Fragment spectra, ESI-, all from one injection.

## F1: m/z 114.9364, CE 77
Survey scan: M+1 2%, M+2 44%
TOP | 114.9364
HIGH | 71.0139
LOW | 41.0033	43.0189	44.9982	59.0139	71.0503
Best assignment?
No formula scored well. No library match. Retention 5.5 min.

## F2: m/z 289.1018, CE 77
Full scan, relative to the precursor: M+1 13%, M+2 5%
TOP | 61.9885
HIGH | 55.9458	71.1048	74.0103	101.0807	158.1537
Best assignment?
The ion is C15H17N2O2S-. This ion alone may not settle the call. Much of the strong signal is not assigned to this ion. Retention 5.5 min.

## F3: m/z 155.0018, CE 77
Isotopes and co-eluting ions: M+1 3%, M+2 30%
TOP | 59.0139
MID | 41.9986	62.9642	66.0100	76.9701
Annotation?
Best ion formula, uncertain: C3H7O5S-. This scan alone may not settle the call. Retention 5.5 min.
Peak assignments: 76.9701: CHO2S- (C2H6O3 lost) | 59.0139: C2H3O2- (CH4O3S lost)

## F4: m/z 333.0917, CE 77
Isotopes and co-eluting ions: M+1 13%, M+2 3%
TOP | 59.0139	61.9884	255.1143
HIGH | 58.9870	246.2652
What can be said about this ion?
Best ion formula, uncertain: C16H17N2O4S-. This scan alone may not settle the call. Retention 5.5 min.
Peak assignments: 255.1143: C15H15N2O2- (CH2O2S lost) | 59.0139: C2H3O2-

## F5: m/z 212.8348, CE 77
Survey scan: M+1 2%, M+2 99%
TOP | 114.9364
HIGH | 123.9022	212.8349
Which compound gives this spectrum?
Likely inorganic or metal-containing ion. Retention 5.5 min.

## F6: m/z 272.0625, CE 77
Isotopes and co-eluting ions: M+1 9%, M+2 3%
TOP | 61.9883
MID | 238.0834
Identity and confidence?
Candidate ion formulas, none certain: C7H14NO10- (score 0.60, explains 46%). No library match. Retention 5.5 min.

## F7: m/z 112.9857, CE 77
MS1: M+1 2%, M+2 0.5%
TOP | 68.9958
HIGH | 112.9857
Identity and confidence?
Likely Trifluoroacetic acid, O=C(O)C(F)(F)F (C2HF3O2, [M-H]-). Likely class: Carboxylic acids and derivatives. Retention 5.5 min.
Peak assignments: 112.9857: C2F3O2- (precursor) | 68.9958: CF3- (CO2 lost)
Structure candidates for C2HF3O2 [M-H]-, most likely first: Trifluoroacetic acid, O=C(O)C(F)(F)F: 77% | other: 23%

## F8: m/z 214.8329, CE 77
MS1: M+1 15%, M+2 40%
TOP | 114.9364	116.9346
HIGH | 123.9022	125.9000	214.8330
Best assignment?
Likely inorganic or metal-containing ion. Retention 5.5 min.

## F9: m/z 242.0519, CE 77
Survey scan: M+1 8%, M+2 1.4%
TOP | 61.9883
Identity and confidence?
Best ion formula, uncertain: C6H12NO9-. This scan alone may not settle the call. Retention 5.5 min.

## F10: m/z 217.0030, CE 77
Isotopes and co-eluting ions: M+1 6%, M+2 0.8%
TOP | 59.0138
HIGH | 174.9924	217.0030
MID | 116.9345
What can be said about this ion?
Precursor loses C2H2O to 174.9924. Small ions: 59.0138 C2H3O2-. Candidate ion formulas, none certain: C4H11O6P2- (score 0.10, explains 42%). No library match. Retention 5.5 min.

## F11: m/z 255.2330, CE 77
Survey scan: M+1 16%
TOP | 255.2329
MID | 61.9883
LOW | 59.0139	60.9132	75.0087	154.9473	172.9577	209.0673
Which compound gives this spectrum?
The ion is C16H31O2-. Retention 5.5 min.

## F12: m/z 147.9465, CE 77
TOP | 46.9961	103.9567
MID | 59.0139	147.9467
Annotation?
Precursor loses CO2 to 103.9567. No formula scored well. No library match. The spectrum may be mixed. Retention 5.5 min.

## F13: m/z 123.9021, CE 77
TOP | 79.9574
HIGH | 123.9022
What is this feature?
Likely inorganic or metal-containing ion. This scan alone may not settle the call. The spectrum may be mixed. Retention 5.6 min.

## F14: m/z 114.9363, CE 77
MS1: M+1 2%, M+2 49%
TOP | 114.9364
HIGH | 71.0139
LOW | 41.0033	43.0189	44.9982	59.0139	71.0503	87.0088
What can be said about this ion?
No formula scored well. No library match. Retention 5.6 min.

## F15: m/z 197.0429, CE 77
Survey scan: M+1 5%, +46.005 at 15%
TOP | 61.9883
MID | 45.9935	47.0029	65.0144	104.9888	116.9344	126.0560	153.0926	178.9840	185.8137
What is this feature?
No formula scored well. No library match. Retention 5.6 min.

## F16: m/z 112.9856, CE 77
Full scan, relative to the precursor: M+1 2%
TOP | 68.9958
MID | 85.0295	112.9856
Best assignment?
Likely Trifluoroacetic acid, O=C(O)C(F)(F)F (C2HF3O2, [M-H]-). Likely class: Carboxylic acids and derivatives. This scan alone may not settle the call. Retention 5.6 min.
Peak assignments: 112.9856: C2F3O2- (precursor) | 68.9958: CF3- (CO2 lost)
Structure candidates for C2HF3O2 [M-H]-, most likely first: Trifluoroacetic acid, O=C(O)C(F)(F)F: 78% | other: 22%

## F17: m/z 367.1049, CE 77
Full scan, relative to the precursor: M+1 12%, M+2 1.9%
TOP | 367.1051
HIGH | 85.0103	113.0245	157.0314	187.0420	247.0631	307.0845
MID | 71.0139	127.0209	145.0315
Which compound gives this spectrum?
Precursor loses C2H4O2 to 307.0845, C6H12O6 to 187.0420. Small ions: 113.0245 C5H5O3-, 71.0139 C3H3O2-. No formula scored well. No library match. Retention 5.6 min.

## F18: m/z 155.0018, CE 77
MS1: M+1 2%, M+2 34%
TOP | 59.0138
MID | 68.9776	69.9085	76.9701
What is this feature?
Best ion formula, uncertain: C3H7O5S-. This scan alone may not settle the call. Retention 5.6 min.
Peak assignments: 76.9701: CHO2S- (C2H6O3 lost) | 59.0138: C2H3O2- (CH4O3S lost)

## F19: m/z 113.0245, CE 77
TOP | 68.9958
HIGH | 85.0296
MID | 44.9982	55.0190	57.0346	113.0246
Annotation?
Likely formula C5H6O3 ([M-H]-, ion C5H5O3-). Much of the strong signal is not assigned to this ion. The spectrum may be mixed. Retention 5.6 min.

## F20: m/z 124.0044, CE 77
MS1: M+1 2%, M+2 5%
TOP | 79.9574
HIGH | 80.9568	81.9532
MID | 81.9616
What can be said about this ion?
Likely inorganic or metal-containing ion. Retention 5.6 min.

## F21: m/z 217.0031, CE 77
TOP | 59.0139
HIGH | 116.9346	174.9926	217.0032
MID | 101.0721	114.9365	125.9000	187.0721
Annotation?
Small ions: 59.0139 C2H3O2-. Candidate ion formulas, none certain: C4H11O6P2- (score 0.10, explains 26%). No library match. The spectrum may be mixed. Retention 5.6 min.

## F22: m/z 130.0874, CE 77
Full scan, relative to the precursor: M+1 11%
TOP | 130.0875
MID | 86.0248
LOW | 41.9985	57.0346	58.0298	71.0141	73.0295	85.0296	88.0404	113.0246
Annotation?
Best ion formula, uncertain: C6H12NO2-. This spectrum alone may not be enough to confirm it. Retention 5.6 min.
Peak assignments: 130.0875: C6H12NO2- (precursor) | 88.0404: C3H6NO2- (C3H6 lost) | 86.0248: C3H4NO2- (C3H8 lost) | 85.0296: C4H5O2- (C2H7N lost) | 73.0295: C3H5O2- (C3H7N lost) | 71.0141: C3H3O2- (C3H9N lost) | 58.0298: C2H4NO- (C4H8O lost) | 57.0346: C3H5O- (C3H7NO lost) | 41.9985: CNO- (C5H12O lost)

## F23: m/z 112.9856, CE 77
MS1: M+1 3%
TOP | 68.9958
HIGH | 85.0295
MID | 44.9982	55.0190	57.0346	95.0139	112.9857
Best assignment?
Tentatively Trifluoroacetic acid, O=C(O)C(F)(F)F or a related isomer (C2HF3O2, [M-H]-). Likely class: Carboxylic acids and derivatives. Retention 5.6 min.
Peak assignments: 112.9857: C2F3O2- (precursor) | 68.9958: CF3- (CO2 lost)
Structure candidates for C2HF3O2 [M-H]-, most likely first: Trifluoroacetic acid, O=C(O)C(F)(F)F: 47% | other: 53%

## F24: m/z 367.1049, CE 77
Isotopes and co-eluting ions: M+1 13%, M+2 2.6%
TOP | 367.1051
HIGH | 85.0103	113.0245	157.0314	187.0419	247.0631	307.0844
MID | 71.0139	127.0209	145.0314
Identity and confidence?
Precursor loses C2H4O2 to 307.0844, C6H12O6 to 187.0419. Small ions: 113.0245 C5H5O3-, 71.0139 C3H3O2-. No formula scored well. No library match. Retention 5.7 min.

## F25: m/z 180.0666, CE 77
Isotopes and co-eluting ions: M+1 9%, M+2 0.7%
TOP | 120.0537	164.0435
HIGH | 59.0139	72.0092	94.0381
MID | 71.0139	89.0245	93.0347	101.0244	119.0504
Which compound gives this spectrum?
The ion is C9H10NO3-. Much of the strong signal is not assigned to this ion. Retention 5.7 min.

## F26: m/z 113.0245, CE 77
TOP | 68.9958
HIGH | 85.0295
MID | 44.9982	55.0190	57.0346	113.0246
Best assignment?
Likely formula C5H6O3 ([M-H]-, ion C5H5O3-). Much of the strong signal is not assigned to this ion. The spectrum may be mixed. Retention 5.7 min.

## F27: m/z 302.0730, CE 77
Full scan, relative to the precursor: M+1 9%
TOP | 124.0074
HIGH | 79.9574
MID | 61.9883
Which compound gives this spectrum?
Best ion formula, uncertain: C8H16NO11-. This ion alone may not settle the call. Much of the strong signal is not assigned to this ion. Retention 5.7 min.

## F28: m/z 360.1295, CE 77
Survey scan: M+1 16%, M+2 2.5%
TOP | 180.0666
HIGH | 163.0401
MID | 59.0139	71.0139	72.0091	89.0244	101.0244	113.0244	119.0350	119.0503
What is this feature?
Precursor loses C6H12O6 to 180.0666. Candidate ion formulas, none certain: C15H22NO9- (score 0.89, explains 94%). The first would be C15H23NO9 as [M-H]-. If C15H22NO9-: main product ions: 180.0666 C9H10NO3-, 163.0401 C9H7O3-, 119.0503 C8H7O-, 119.0350 C4H7O4-, 113.0244 C5H5O3-, 101.0244 C4H5O3-, 89.0244 C3H5O3-, 72.0091 C2H2NO2-, 71.0139 C3H3O2-, 59.0139 C2H3O2-. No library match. Retention 5.7 min.

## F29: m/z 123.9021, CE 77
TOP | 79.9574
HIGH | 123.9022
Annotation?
Likely inorganic or metal-containing ion. This scan alone may not settle the call. The spectrum may be mixed. Retention 5.7 min.

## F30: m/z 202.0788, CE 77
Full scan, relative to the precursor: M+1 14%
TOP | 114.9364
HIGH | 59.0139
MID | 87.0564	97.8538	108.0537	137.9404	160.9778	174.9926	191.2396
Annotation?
Small ions: 87.0564 C3H7N2O-. No formula scored well. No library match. Retention 5.7 min.

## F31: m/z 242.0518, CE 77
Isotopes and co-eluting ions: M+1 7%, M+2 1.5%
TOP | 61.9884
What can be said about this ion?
Best ion formula, uncertain: C6H12NO9-. This scan alone may not settle the call. Retention 5.8 min.

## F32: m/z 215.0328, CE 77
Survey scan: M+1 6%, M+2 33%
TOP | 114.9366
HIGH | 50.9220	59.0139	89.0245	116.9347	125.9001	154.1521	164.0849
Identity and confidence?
Likely inorganic or metal-containing ion. Retention 5.8 min.

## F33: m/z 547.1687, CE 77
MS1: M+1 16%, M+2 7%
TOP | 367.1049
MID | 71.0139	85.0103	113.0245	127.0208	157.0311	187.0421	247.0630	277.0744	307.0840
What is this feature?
Precursor loses C6H12O6 to 367.1049. Small ions: 113.0245 C5H5O3-, 71.0139 C3H3O2-. No formula scored well. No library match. Retention 5.8 min.

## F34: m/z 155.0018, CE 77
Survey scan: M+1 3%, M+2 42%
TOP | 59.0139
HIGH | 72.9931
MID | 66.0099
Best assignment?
Best ion formula, uncertain: C3H7O5S-. This scan alone may not settle the call. Retention 5.8 min.
Peak assignments: 72.9931: C2HO3- (CH6O2S lost) | 59.0139: C2H3O2- (CH4O3S lost)

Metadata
Source: Mus musculus
Instrument: Thermo orbitrap exploris 240
Study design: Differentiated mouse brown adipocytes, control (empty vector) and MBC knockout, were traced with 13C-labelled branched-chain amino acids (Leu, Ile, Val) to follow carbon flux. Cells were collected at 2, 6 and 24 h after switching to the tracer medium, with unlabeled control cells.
Treatment: unlabeled BCAA
Material: differentiated brown adipocytes
Genotype: control (empty vector)
Run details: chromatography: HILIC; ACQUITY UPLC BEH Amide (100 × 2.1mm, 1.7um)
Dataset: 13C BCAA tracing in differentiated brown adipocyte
